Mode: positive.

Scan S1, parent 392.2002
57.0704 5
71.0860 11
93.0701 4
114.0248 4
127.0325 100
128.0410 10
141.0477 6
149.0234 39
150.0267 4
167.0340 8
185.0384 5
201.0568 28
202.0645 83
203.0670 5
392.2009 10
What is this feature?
Ion formula probably C20H30N3O3S+. The call may need more than this one scan. RT 13.9 min.
Possible structures for C20H29N3O3S [M+H]+ (probability): CCC(=O)NCCCCCNS(=O)(=O)c1cccc2c(N(C)C)cccc12 (in silico) (0.11) | something else (0.89)

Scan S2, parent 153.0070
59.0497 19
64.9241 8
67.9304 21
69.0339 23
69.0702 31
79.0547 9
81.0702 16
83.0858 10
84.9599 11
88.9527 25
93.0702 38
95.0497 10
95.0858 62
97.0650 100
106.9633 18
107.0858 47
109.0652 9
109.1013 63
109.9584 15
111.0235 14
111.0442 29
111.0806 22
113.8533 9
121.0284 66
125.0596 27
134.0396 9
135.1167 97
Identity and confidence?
Formula: undetermined. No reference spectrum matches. RT 14.0 min.

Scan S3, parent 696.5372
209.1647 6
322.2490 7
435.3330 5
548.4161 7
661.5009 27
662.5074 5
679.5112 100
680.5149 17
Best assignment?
Losses from the precursor: NH3 to 679.5112, H2O + NH3 to 661.5009. Peaks explained: 679.5112 C36H67N6O6+, 661.5009 C36H65N6O5+. [M+NH4]+ of C36H66N6O6; best candidate, uncertain: O=C1CCCCCNC(=O)CCCCCNC(=O)CCCCCNC(=O)CCCCCNC(=O)CCCCCNC(=O)CCCCCN1. RT 14.1 min.
Possible structures for C36H66N6O6 [M+NH4]+ (probability): O=C1CCCCCNC(=O)CCCCCNC(=O)CCCCCNC(=O)CCCCCNC(=O)CCCCCNC(=O)CCCCCN1 (0.52) | CC(C)CC1NC(=O)C(CC(C)C)NC(=O)C(CC(C)C)NC(=O)C(CC(C)C)NC(=O)C(CC(C)C)NC(=O)C(CC(C)C)NC1=O (0.04) | something else (0.44)

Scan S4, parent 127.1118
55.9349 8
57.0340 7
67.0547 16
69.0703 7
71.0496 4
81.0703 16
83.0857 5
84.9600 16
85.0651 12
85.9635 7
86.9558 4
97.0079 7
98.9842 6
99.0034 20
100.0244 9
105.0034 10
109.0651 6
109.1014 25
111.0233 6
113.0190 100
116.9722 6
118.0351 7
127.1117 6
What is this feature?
Losses from the precursor: H2O to 109.1014, C3H6 to 85.0651, C2H6O to 81.0703. Fragments: 109.1014 C8H13+, 81.0703 C6H9+, 67.0547 C5H7+. Likely formula C8H14O ([M+H]+, ion C8H15O+). Some main peaks are unassigned, so the spectrum may be mixed. RT 14.0 min.

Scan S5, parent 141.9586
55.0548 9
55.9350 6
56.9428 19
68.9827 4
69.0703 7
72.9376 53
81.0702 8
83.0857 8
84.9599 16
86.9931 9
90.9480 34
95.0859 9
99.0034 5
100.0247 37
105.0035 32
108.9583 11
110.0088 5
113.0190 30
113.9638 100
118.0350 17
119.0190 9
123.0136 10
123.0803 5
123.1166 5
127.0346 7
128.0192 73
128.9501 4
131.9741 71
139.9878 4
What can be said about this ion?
Reads as iron adduct ion (FeC3H4NO2+). RT 14.1 min.

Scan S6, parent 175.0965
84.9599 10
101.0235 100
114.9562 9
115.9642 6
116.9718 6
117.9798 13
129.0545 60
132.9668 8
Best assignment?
Losses from the precursor: C2H6O to 129.0545. Fragment formulas: 129.0545 C6H9O3+, 101.0235 C4H5O3+. [M+H]+ of C8H14O4; best candidate, uncertain: Diethyl succinate, CCOC(=O)CCC(=O)OCC. RT 13.8 min.
Possible structures for C8H14O4 [M+H]+ (probability): Diethyl succinate, CCOC(=O)CCC(=O)OCC (0.61) | something else (0.39)

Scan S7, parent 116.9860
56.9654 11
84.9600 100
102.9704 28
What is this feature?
Likely inorganic or metal-containing ion. RT 13.9 min.

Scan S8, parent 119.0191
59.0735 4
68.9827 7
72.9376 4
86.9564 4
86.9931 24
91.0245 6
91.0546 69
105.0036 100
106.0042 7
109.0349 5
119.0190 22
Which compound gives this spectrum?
Reads as magnesium adduct ion (MgC2H7O4+). RT 14.0 min.

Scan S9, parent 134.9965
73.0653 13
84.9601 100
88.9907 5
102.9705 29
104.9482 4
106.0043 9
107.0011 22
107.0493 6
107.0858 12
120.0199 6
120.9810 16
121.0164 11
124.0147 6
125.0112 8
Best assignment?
Likely metal adduct ion. RT 14.0 min.

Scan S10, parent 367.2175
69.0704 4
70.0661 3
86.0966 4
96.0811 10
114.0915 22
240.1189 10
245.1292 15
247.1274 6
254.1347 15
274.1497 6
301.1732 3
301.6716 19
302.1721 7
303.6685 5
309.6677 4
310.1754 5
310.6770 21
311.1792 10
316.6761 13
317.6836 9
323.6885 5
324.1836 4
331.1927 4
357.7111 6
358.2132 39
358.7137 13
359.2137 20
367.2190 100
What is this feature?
Low-mass fragments fit 114.0915 C6H12NO+, 96.0811 C6H10N+, 86.0966 C5H12N+, 69.0704 C5H9+. Formula: undetermined. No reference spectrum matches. RT 14.2 min.

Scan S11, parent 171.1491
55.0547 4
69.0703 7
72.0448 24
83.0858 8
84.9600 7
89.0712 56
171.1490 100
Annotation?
[M+H]+ of C9H18N2O; best candidate, uncertain: 3-Cyclohexyl-1,1-dimethylurea, CN(C)C(=O)NC1CCCCC1. RT 14.0 min.
Possible structures for C9H18N2O [M+H]+ (probability): 3-Cyclohexyl-1,1-dimethylurea, CN(C)C(=O)NC1CCCCC1 (0.62) | something else (0.38)

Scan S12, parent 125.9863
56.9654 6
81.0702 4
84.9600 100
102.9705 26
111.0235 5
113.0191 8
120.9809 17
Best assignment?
Reads as calcium adduct ion (CaC3H4NO2+). RT 13.8 min.

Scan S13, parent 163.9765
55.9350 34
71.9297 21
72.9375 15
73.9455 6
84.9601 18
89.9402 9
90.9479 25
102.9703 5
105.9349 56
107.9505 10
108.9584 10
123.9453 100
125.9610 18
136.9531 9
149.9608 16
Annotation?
Likely inorganic or metal-containing ion. RT 14.1 min.

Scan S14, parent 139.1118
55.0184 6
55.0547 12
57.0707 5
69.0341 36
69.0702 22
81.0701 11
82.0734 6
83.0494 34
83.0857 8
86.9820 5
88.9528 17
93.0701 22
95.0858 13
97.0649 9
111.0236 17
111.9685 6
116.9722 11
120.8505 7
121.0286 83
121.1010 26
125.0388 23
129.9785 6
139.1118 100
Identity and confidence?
Losses from the precursor: H2O to 121.1010, C3H6 to 97.0649, C2H6O to 93.0701, C4H8 to 83.0494. Main product ions: 121.1010 C9H13+, 83.0494 C5H7O+, 69.0702 C5H9+, 69.0341 C4H5O+. Ion formula C9H15O+; adduct and structure open. RT 14.0 min.

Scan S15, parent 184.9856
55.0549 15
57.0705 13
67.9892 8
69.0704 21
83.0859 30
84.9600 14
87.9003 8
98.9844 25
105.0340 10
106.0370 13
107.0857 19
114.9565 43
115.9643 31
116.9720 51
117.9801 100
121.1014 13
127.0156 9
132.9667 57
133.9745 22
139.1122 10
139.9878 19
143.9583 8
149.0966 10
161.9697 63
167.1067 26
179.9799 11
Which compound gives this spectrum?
Likely inorganic or metal-containing ion. RT 14.0 min.

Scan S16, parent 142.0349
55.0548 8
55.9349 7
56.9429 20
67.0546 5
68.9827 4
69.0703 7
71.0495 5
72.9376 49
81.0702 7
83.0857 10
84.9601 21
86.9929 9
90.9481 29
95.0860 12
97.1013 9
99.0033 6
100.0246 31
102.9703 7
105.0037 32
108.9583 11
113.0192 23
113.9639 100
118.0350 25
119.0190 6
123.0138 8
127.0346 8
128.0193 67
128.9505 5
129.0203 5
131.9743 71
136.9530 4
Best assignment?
Losses from the precursor: C2H2O to 100.0246. Formula: undetermined. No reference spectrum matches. RT 13.8 min.

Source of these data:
Organism or sample type: Pavona decussata
Instrument: ThermoTM Q-ExactiveTM mass spectrometer
Preparation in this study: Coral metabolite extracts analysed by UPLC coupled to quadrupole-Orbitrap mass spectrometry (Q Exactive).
Material: coral
Title: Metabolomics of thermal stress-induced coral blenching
